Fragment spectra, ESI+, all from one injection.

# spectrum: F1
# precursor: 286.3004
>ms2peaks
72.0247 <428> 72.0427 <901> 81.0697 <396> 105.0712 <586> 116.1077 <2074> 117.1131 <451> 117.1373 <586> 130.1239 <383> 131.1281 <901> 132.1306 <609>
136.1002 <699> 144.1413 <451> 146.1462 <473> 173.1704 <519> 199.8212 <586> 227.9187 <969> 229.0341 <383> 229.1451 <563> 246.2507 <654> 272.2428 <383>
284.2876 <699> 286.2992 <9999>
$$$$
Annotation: No annotation. RT 10.5 min. CE 15.

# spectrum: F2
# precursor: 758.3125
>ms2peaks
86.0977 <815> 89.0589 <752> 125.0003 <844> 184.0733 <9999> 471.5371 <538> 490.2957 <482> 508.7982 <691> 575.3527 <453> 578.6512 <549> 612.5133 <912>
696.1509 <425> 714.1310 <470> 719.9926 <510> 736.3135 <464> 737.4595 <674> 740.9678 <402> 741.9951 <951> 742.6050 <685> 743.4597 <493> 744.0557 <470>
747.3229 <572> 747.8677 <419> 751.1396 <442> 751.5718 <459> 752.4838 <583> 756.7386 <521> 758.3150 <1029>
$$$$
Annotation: Unknown. The spectrum may be mixed. RT 11.3 min. CE 15.

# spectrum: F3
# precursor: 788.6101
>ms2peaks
89.0594 <1016> 103.0787 <1081> 124.9989 <1837> [C2H6O4P+] 184.0734 <9999> [C5H15NO4P+] 235.1342 <1045> [C14H19O3+] 453.2910 <909> 523.5764 <1238> 562.3466 <890> 597.4850 <1262> [C32H70O7P+] 619.3420 <967>
674.6094 <1094> [C43H80NO4+] 698.1808 <1306> 715.0999 <861> 721.4731 <798> 738.4576 <1190> 741.1442 <1616> 760.9908 <1064> 761.9163 <803> 771.2264 <890> 771.5230 <1084>
774.7916 <832> 774.9741 <1345> 776.6890 <1141> 776.8879 <1035> 780.5513 <1208> 781.5493 <1461> 784.5826 <1161> 788.6121 <2771> [C44H87NO8P+ precursor]
$$$$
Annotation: Ion formula probably C44H87NO8P+. Estimated probability 0.62. The spectrum may be mixed. RT 10.5 min. CE 15.

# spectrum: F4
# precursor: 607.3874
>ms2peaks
327.0771 <4777> [C18H16O4P+] 328.0802 <1383> 383.1388 <3669> [C22H24O4P+] 384.1431 <770> 439.2010 <5986> [C26H32O4P+] 440.2064 <961> 495.2632 <9999> [C30H40O4P+] 496.2664 <3354> 551.3250 <3859> 552.3284 <1667>
553.3321 <571> 607.3859 <1623> [C38H56O4P+ precursor]
$$$$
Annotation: Likely formula C38H55O4P ([M+H]+, ion C38H56O4P+). Estimated probability 0.84. RT 11.7 min. CE 15.
Chance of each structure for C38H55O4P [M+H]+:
- 0.20 CC(C)(C)c1ccc(OP(=O)(Oc2ccc(C(C)(C)C)cc2C(C)(C)C)Oc2ccc(C(C)(C)C)cc2C(C)(C)C)cc1 (in silico)
- 0.80 other

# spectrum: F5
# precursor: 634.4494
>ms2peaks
77.0383 <868> [C6H5+] 87.0445 <1752> [C4H7O2+] 89.0604 <4204> [C4H9O2+] 91.0543 <1117> [C7H7+] 93.0691 <1031> [C7H9+] 105.0715 <1411> 119.0850 <1462> [C9H11+] 121.0652 <5224> [C8H9O+] 122.0692 <1129> 133.0862 <3415> [C6H13O3+]
135.0797 <3156> [C9H11O+] 147.0805 <2697> [C10H11O+] 149.0959 <2148> [C10H13O+] 161.0944 <928> 165.0907 <2298> [C10H13O2+] 177.1115 <1787> [C8H17O4+] 247.2053 <9999> [C17H27O+] 248.2071 <1715> 273.2166 <835> 291.2307 <6948> [C19H31O2+]
292.2323 <1644> 491.2798 <2500> 492.2907 <1165> 617.4221 <9023> 618.4245 <2258> 618.4429 <985> 619.4283 <893> 634.4519 <6830> [C33H64NO10+ precursor]
$$$$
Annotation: Tentatively Nonoxynol-9, CCCCCCCCCc1ccc(OCCOCCOCCOCCOCCOCCOCCOCCOCCO)cc1 (C33H60O10, [M+NH4]+). Estimated probability 0.62. RT 9.3 min. CE 15.
Chance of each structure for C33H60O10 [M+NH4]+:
- 0.62 Nonoxynol-9, CCCCCCCCCc1ccc(OCCOCCOCCOCCOCCOCCOCCOCCOCCO)cc1
- 0.07 CCCCCCC(C)(C)c1ccc(OCCOCCOCCOCCOCCOCCOCCOCCOCCO)cc1
- 0.06 CCC(C)CCC(CC)c1ccc(OCCOCCOCCOCCOCCOCCOCCOCCOCCO)cc1
- 0.04 CCC(C)CC(C)(CC)c1ccc(OCCOCCOCCOCCOCCOCCOCCOCCOCCO)cc1
- 0.21 other

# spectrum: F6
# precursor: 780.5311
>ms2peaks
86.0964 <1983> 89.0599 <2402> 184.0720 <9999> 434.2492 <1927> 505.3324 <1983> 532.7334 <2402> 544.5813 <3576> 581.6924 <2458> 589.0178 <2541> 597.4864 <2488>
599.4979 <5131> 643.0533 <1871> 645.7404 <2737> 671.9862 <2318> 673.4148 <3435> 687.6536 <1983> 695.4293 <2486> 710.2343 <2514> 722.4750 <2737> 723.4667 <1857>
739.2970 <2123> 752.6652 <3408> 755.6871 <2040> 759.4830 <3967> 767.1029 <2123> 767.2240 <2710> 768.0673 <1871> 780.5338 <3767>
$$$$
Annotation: Unknown. The spectrum may be mixed. RT 12.1 min. CE 15.

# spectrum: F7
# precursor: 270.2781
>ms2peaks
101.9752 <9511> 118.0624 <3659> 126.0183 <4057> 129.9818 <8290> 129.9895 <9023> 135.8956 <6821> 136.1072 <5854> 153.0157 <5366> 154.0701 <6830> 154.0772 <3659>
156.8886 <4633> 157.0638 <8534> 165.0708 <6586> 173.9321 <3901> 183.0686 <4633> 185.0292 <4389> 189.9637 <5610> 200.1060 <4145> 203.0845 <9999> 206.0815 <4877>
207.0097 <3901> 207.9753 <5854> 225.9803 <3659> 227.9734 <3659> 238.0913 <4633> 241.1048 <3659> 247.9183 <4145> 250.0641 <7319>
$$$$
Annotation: Ion formula probably C17H36NO+. Some main peaks are unassigned, so the spectrum may be mixed. RT 7.7 min. CE 15.

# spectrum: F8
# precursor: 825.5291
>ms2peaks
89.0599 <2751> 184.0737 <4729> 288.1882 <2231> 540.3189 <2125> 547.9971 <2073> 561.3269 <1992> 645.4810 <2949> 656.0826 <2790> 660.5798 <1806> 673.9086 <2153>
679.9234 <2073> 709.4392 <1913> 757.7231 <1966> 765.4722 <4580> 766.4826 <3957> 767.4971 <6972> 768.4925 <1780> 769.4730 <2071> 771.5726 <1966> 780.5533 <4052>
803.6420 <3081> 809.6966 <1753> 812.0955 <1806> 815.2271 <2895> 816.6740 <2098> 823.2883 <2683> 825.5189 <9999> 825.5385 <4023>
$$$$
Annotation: Not annotated. The spectrum may be mixed. RT 10.2 min. CE 15.

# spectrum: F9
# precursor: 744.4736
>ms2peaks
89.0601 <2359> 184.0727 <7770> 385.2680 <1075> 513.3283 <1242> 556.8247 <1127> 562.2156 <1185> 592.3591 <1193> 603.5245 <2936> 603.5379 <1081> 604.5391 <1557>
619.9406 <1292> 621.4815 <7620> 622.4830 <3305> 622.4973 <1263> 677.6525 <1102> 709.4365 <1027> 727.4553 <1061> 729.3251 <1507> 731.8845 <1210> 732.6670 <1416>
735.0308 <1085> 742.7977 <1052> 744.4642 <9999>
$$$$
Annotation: Unknown. The spectrum may be mixed. RT 9.7 min. CE 15.

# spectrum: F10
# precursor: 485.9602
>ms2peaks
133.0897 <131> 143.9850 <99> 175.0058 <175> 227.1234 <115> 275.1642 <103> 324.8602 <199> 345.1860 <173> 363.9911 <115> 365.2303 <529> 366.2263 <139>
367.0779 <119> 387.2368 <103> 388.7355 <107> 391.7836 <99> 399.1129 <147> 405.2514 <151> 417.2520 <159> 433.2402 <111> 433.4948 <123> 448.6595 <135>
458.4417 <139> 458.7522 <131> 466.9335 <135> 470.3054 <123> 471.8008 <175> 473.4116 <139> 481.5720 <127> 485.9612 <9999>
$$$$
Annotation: Reads as multiply charged ion. This ion alone may not settle the call. Estimated probability 0.90. The spectrum may be mixed. RT 8.4 min. CE 15.

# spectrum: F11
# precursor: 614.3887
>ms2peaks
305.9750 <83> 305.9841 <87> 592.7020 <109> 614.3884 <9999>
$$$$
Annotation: Reads as multiply charged ion. This ion alone may not settle the call. Estimated probability 0.90. RT 8.8 min. CE 15.

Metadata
Instrument: Waters SYNAPT G2-S
